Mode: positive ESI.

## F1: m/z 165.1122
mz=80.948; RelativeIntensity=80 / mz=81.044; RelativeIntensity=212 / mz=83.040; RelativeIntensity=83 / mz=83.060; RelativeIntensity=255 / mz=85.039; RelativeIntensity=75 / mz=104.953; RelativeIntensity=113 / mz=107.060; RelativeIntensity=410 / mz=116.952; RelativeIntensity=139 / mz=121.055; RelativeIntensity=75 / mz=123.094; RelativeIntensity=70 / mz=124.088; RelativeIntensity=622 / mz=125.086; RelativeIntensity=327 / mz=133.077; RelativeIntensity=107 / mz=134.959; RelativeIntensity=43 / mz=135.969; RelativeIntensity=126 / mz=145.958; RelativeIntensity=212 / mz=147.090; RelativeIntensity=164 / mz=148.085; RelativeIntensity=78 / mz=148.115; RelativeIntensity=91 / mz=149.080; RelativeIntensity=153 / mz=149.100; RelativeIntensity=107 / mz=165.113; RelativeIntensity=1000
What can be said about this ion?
Tentative composition C7H17O4+. Possibly formed in the source. Some main peaks are unassigned, so the spectrum may be mixed. Observed at 869 s.

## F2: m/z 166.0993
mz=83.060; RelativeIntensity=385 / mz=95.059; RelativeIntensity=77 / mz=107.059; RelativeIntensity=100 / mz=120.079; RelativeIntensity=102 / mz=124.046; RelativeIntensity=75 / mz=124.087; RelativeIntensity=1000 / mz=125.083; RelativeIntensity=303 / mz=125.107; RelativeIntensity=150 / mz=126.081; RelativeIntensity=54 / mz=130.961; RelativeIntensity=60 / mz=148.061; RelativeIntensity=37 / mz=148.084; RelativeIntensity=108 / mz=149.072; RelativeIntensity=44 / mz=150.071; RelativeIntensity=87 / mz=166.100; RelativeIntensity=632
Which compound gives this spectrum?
By mass alone: 124.087 C6H10N3+. Observed at 870 s.

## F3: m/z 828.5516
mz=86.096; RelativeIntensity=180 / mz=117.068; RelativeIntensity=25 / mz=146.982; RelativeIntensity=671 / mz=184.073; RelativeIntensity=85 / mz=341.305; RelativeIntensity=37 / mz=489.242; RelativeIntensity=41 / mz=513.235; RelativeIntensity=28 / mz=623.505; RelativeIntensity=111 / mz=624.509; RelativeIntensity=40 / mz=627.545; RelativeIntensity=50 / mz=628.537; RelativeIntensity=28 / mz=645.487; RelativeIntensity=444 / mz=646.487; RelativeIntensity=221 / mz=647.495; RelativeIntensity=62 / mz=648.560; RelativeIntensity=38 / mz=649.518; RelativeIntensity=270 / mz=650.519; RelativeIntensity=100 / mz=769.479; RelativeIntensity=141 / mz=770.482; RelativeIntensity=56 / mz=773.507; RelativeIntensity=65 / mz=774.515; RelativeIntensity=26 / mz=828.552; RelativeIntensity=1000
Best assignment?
Tentative composition C46H80NNaO8P+. Observed at 876 s.
Fragment ions: 828.552 C46H80NNaO8P+ precursor; 649.518 C43H69O4+; 645.487 C43H65O4+; 623.505 C44H65NO+•; 513.235 C27H39NaO6P+; 146.982 C2H5NaO4P+; 86.096 C5H12N+

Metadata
Species: Homo sapiens
Acquired on: maXis 4G
Preparation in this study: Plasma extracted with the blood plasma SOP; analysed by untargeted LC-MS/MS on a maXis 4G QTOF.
Clinical group: liver cirrhosis
Material: blood plasma
Project: Nobel twin study blood plasma
Tags: blood, serum, twins, NAFLD, Cirrhosis
Accession: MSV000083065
